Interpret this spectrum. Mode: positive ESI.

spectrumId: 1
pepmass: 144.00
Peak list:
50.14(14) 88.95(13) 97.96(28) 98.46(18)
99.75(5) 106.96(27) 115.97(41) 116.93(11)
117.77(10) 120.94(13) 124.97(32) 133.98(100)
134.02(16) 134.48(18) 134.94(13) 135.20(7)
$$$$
Reads as inorganic or metal-containing ion. This scan alone may not settle the call. Elutes at 158 s.

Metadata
Sample origin: Acropora yongei
MS platform: maXis
Study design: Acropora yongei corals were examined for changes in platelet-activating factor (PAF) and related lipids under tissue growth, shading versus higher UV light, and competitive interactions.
Sample: extract: 70% methanol; material: coral tissue extract; method: C18 UPLC, positive ESI, maXis Q-TOF
Project: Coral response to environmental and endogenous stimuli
Tags: coral, bleaching, growth, ontogeny
